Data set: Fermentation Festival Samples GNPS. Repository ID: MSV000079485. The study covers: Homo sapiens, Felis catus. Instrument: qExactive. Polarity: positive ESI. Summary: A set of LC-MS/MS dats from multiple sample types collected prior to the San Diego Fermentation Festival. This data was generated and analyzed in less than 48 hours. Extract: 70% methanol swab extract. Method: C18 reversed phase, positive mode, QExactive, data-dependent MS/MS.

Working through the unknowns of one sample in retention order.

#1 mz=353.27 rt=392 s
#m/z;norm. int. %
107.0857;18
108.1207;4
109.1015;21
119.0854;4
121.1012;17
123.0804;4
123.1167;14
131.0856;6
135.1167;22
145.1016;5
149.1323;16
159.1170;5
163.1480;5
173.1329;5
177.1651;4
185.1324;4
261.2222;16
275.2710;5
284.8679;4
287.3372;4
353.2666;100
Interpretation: By mass alone: 163.1480 C12H19+, 149.1323 C11H17+, 145.1016 C11H13+, 135.1167 C10H15+, 131.0856 C10H11+, 123.1167 C9H15+, 123.0804 C8H11O+, 119.0854 C9H11+, 109.1015 C8H13+, 107.0857 C8H11+.

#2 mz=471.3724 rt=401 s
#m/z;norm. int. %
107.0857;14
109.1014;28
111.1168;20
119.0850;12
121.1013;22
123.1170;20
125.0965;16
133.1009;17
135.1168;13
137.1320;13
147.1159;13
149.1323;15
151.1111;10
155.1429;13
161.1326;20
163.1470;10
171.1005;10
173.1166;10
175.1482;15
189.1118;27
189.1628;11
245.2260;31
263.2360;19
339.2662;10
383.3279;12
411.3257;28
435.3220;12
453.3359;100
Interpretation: By mass alone: 161.1326 C12H17+, 155.1429 C10H19O+, 149.1323 C11H17+, 137.1320 C10H17+, 135.1168 C10H15+, 133.1009 C10H13+, 125.0965 C8H13O+, 123.1170 C9H15+, 119.0850 C9H11+, 111.1168 C8H15+, 109.1014 C8H13+, 107.0857 C8H11+.

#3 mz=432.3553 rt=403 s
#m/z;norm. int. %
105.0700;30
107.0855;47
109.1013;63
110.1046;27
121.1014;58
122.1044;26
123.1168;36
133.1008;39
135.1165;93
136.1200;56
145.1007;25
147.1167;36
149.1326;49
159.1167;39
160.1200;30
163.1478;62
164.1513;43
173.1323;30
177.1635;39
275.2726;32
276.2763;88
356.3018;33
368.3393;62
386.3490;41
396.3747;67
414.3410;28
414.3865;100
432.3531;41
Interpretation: Ion formula C28H47O3+; adduct and structure open. What was isolated is the M+1 isotope of that ion.

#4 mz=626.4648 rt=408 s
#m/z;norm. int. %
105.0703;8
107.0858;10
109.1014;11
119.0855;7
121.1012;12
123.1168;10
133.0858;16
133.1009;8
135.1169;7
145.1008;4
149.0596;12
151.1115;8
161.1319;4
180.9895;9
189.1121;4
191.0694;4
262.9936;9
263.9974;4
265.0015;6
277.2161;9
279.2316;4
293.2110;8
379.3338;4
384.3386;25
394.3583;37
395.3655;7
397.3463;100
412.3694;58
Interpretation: By mass alone: 151.1115 C10H15O+, 135.1169 C10H15+, 133.1009 C10H13+, 133.0858 C6H13O3+, 123.1168 C9H15+, 119.0855 C9H11+, 109.1014 C8H13+, 107.0858 C8H11+, 105.0703 C8H9+.

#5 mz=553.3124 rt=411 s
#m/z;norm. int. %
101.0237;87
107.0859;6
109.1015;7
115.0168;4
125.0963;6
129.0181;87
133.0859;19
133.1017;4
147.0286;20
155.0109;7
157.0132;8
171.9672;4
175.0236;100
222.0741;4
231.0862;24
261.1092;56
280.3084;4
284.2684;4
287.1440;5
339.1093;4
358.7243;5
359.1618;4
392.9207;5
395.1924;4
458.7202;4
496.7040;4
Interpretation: By mass alone: 157.0132 C6H5O5+, 147.0286 C5H7O5+, 133.0859 C6H13O3+, 129.0181 C5H5O4+, 125.0963 C8H13O+, 109.1015 C8H13+, 107.0859 C8H11+, 101.0237 C4H5O3+.

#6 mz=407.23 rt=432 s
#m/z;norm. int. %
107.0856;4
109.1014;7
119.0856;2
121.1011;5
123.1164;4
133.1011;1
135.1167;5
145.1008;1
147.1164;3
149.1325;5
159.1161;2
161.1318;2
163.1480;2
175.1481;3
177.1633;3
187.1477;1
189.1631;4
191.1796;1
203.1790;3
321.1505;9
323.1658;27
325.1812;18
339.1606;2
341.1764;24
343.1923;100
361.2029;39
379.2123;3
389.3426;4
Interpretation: By mass alone: 149.1325 C11H17+, 135.1167 C10H15+, 109.1014 C8H13+.

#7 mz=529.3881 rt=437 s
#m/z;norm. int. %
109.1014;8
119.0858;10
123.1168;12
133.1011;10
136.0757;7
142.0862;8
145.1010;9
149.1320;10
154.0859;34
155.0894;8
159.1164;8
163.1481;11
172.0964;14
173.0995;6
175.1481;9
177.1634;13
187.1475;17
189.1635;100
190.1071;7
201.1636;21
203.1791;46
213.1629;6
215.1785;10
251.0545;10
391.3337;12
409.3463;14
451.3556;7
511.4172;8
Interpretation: By mass alone: 172.0964 C8H14NO3+, 163.1481 C12H19+, 159.1164 C12H15+, 154.0859 C8H12NO2+, 149.1320 C11H17+, 145.1010 C11H13+, 142.0862 C7H12NO2+, 136.0757 C8H10NO+, 133.1011 C10H13+, 123.1168 C9H15+, 119.0858 C9H11+, 109.1014 C8H13+.

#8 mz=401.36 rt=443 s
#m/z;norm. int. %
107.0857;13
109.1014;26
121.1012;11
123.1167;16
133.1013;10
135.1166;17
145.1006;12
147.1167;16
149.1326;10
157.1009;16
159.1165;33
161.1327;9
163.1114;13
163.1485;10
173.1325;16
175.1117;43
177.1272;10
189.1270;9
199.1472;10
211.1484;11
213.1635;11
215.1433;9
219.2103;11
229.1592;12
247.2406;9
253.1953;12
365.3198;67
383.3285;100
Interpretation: By mass alone: 173.1325 C13H17+, 163.1485 C12H19+, 163.1114 C11H15O+, 161.1327 C12H17+, 159.1165 C12H15+, 157.1009 C12H13+, 149.1326 C11H17+, 147.1167 C11H15+, 145.1006 C11H13+, 135.1166 C10H15+, 133.1013 C10H13+, 123.1167 C9H15+, 109.1014 C8H13+, 107.0857 C8H11+.

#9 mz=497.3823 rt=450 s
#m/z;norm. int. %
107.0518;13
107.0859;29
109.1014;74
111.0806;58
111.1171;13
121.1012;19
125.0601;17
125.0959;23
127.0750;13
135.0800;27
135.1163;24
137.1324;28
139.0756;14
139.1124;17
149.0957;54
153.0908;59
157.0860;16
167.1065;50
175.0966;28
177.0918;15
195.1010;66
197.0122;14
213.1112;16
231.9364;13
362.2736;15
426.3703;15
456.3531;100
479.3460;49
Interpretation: By mass alone: 157.0860 C8H13O3+, 149.0957 C10H13O+, 139.0756 C8H11O2+, 137.1324 C10H17+, 135.1163 C10H15+, 135.0800 C9H11O+, 127.0750 C7H11O2+, 125.0959 C8H13O+, 125.0601 C7H9O2+, 111.1171 C8H15+, 111.0806 C7H11O+, 109.1014 C8H13+, 107.0859 C8H11+.

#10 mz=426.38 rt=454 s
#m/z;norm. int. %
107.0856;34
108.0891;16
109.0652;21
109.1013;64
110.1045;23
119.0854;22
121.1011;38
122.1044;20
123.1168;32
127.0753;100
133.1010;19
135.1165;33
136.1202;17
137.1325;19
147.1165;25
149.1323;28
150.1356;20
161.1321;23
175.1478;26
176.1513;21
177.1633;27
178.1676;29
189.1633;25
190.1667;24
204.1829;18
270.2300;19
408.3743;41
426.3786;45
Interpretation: Ion formula C30H49O+; adduct and structure open. What was isolated is the M+1 isotope of that ion. Confidence 0.98.

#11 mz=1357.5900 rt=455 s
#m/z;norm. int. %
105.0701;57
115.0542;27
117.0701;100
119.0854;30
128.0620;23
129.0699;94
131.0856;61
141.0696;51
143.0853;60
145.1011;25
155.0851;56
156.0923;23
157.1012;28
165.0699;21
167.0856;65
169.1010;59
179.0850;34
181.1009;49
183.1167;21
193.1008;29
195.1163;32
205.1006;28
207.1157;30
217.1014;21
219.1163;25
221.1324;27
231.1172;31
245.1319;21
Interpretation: By mass alone: 169.1010 C13H13+, 157.1012 C12H13+, 155.0851 C12H11+, 145.1011 C11H13+, 143.0853 C11H11+, 141.0696 C11H9+, 131.0856 C10H11+, 129.0699 C10H9+, 119.0854 C9H11+, 117.0701 C9H9+, 115.0542 C9H7+, 105.0701 C8H9+.

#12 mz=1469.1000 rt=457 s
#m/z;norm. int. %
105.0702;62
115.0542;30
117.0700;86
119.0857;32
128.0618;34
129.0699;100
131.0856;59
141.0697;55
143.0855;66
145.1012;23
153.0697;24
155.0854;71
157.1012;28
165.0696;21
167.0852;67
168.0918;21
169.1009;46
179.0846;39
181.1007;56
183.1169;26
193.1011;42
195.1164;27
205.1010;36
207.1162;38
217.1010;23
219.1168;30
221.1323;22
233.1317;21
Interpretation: By mass alone: 169.1009 C13H13+, 157.1012 C12H13+, 155.0854 C12H11+, 145.1012 C11H13+, 143.0855 C11H11+, 141.0697 C11H9+, 131.0856 C10H11+, 129.0699 C10H9+, 119.0857 C9H11+, 117.0700 C9H9+, 115.0542 C9H7+, 105.0702 C8H9+.

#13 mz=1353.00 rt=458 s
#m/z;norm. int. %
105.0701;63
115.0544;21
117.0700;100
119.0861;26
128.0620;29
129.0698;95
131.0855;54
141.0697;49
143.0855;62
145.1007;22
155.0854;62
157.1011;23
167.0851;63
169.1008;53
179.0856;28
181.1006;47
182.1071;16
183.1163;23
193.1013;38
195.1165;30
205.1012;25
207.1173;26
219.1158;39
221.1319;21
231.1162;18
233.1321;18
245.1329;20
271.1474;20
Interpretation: By mass alone: 169.1008 C13H13+, 157.1011 C12H13+, 155.0854 C12H11+, 145.1007 C11H13+, 143.0855 C11H11+, 141.0697 C11H9+, 131.0855 C10H11+, 129.0698 C10H9+, 117.0700 C9H9+, 115.0544 C9H7+, 105.0701 C8H9+.

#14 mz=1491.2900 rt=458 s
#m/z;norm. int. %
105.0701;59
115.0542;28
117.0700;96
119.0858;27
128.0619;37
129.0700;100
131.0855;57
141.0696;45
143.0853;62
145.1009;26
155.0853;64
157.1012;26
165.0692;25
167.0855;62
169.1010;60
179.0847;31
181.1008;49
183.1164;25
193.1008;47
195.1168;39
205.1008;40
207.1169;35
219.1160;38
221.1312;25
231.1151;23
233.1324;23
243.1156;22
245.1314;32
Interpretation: By mass alone: 169.1010 C13H13+, 157.1012 C12H13+, 155.0853 C12H11+, 145.1009 C11H13+, 143.0853 C11H11+, 141.0696 C11H9+, 131.0855 C10H11+, 129.0700 C10H9+, 119.0858 C9H11+, 117.0700 C9H9+, 115.0542 C9H7+, 105.0701 C8H9+.

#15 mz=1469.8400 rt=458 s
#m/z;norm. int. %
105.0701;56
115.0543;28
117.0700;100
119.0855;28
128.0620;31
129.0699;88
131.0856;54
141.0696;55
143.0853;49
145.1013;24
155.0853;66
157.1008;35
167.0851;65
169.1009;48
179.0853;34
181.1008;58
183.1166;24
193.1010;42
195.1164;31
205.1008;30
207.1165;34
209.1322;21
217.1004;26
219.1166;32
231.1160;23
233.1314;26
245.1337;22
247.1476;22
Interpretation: By mass alone: 169.1009 C13H13+, 157.1008 C12H13+, 155.0853 C12H11+, 145.1013 C11H13+, 143.0853 C11H11+, 141.0696 C11H9+, 131.0856 C10H11+, 129.0699 C10H9+, 119.0855 C9H11+, 117.0700 C9H9+, 115.0543 C9H7+, 105.0701 C8H9+.

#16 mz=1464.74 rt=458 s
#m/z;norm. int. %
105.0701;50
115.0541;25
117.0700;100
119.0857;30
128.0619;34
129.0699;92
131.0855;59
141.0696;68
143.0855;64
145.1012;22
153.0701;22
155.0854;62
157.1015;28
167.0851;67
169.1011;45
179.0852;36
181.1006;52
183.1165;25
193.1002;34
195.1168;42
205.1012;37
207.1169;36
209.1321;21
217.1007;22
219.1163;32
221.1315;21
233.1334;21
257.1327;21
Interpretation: By mass alone: 169.1011 C13H13+, 157.1015 C12H13+, 155.0854 C12H11+, 145.1012 C11H13+, 143.0855 C11H11+, 141.0696 C11H9+, 131.0855 C10H11+, 129.0699 C10H9+, 119.0857 C9H11+, 117.0700 C9H9+, 115.0541 C9H7+, 105.0701 C8H9+.

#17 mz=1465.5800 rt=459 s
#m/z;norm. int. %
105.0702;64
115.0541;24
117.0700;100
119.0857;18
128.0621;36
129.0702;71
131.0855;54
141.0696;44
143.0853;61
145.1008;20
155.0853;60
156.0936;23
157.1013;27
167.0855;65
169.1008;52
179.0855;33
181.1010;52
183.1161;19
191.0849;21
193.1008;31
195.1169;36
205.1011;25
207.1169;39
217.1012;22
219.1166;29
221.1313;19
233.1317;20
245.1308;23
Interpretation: By mass alone: 169.1008 C13H13+, 157.1013 C12H13+, 155.0853 C12H11+, 145.1008 C11H13+, 143.0853 C11H11+, 141.0696 C11H9+, 131.0855 C10H11+, 129.0702 C10H9+, 119.0857 C9H11+, 117.0700 C9H9+, 115.0541 C9H7+, 105.0702 C8H9+.

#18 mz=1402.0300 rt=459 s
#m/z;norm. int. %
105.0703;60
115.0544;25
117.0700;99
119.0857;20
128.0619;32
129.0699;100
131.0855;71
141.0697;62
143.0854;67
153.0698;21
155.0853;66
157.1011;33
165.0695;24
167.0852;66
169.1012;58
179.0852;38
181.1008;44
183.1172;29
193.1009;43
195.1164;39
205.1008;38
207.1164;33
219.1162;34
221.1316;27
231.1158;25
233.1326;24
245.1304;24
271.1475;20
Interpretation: By mass alone: 169.1012 C13H13+, 157.1011 C12H13+, 155.0853 C12H11+, 143.0854 C11H11+, 141.0697 C11H9+, 131.0855 C10H11+, 129.0699 C10H9+, 119.0857 C9H11+, 117.0700 C9H9+, 115.0544 C9H7+, 105.0703 C8H9+.

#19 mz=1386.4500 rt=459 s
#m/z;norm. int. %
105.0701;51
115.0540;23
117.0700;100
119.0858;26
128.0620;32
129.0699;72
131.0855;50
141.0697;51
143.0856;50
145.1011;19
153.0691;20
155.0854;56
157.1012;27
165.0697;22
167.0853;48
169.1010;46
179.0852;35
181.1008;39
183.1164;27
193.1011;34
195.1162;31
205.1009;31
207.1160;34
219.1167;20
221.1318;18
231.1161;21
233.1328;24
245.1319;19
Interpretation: By mass alone: 169.1010 C13H13+, 157.1012 C12H13+, 155.0854 C12H11+, 145.1011 C11H13+, 143.0856 C11H11+, 141.0697 C11H9+, 131.0855 C10H11+, 129.0699 C10H9+, 119.0858 C9H11+, 117.0700 C9H9+, 115.0540 C9H7+, 105.0701 C8H9+.
